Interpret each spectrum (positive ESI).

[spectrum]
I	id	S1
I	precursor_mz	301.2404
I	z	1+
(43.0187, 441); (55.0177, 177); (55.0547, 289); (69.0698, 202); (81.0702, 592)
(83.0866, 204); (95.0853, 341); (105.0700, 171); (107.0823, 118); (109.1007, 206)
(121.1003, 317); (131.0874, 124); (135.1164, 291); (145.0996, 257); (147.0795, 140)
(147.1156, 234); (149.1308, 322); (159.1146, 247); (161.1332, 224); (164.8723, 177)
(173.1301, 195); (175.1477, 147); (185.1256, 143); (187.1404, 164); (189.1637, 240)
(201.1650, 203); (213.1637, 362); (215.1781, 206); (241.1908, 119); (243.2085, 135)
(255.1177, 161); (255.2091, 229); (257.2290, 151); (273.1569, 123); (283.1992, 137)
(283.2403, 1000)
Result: By mass alone: 109.1007 C8H13+, 95.0853 C7H11+, 81.0702 C6H9+, 69.0698 C5H9+, 55.0547 C4H7+, 55.0177 C3H3O+. No confident formula. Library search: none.

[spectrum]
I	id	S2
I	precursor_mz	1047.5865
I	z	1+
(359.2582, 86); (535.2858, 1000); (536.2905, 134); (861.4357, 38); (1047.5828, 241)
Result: Best ion formula, uncertain: C54H88NaO18+. Much of the strong signal is not assigned to this ion.

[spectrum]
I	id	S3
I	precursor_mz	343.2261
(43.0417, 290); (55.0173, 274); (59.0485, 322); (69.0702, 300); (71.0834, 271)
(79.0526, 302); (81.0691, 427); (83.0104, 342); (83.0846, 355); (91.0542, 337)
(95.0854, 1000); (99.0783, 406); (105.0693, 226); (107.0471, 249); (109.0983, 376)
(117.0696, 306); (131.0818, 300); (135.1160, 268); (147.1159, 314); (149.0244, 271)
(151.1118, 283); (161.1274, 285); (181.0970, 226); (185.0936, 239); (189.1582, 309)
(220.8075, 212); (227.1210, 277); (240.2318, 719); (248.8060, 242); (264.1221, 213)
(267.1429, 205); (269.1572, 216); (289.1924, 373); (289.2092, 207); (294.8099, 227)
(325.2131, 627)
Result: Composition C22H31O3+; not identified further.

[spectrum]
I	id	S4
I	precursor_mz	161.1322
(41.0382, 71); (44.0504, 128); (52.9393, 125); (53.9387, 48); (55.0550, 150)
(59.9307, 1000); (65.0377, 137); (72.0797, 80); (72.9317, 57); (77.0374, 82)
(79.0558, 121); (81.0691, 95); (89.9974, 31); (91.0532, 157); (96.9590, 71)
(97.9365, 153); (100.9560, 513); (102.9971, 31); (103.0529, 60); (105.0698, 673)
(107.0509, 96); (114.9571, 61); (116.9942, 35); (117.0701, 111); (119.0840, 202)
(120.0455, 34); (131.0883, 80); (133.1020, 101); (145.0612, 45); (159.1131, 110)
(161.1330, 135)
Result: Best ion formula, uncertain: C12H17+. The call may need more than this one scan. Much of the strong signal is not assigned to this ion.

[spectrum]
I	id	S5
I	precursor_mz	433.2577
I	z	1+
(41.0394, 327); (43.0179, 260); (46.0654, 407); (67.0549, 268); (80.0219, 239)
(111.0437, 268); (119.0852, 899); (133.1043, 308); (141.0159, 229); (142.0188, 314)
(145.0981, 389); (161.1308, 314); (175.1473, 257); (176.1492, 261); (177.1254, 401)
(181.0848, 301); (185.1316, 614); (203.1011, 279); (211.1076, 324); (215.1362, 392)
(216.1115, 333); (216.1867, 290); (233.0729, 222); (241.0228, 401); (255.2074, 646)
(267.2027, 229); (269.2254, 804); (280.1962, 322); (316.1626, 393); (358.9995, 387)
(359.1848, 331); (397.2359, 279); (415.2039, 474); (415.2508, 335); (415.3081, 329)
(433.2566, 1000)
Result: Best ion formula, uncertain: C25H37O6+. A better scan would help confirm this. Much of the strong signal is not assigned to this ion.

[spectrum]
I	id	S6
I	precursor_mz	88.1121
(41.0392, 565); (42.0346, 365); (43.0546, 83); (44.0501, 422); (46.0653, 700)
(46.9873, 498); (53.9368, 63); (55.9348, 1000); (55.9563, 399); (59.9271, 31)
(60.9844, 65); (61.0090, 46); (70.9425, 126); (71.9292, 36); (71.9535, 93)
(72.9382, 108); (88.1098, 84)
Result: Ion C5H14N+, likely [M+H]+ of C5H13N; structure open. Much of the strong signal is not assigned to this ion.

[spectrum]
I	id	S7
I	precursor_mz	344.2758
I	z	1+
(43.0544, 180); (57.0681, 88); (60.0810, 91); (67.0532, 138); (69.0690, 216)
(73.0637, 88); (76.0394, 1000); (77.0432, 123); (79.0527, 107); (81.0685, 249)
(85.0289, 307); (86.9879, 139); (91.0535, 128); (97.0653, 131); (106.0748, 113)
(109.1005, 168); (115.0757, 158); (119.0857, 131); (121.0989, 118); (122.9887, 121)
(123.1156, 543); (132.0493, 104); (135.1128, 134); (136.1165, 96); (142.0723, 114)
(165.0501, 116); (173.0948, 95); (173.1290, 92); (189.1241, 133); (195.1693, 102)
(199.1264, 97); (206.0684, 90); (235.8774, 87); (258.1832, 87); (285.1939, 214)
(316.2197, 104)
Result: By mass alone: 135.1128 C5H15N2O2+, 119.0857 C9H11+, 115.0757 C6H11O2+, 109.1005 C8H13+, 97.0653 C6H9O+, 91.0535 C7H7+, 85.0289 C4H5O2+, 76.0394 C2H6NO2+, 69.0690 C5H9+, 60.0810 C3H10N+, 43.0544 C3H7+. Often a marker: 85.0289 (the acylcarnitine marker); isomers are possible. No confident formula. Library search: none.

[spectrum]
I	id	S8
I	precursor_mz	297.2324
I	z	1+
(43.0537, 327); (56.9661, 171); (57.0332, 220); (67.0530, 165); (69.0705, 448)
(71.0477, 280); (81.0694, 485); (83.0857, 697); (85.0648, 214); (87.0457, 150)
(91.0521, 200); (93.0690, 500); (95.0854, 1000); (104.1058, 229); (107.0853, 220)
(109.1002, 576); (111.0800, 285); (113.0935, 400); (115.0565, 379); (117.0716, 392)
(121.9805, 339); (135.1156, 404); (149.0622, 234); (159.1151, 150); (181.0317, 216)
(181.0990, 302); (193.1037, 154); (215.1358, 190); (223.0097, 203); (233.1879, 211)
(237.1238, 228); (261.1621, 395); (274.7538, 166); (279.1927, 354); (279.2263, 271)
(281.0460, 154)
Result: By mass alone: 107.0853 C8H11+, 95.0854 C7H11+, 93.0690 C7H9+, 85.0648 C5H9O+, 83.0857 C6H11+, 81.0694 C6H9+, 69.0705 C5H9+, 57.0332 C3H5O+, 43.0537 C3H7+. No confident formula. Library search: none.

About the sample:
Organism: Homo sapiens
Acquired on: 6545 Q-TOF LC/MS
Study: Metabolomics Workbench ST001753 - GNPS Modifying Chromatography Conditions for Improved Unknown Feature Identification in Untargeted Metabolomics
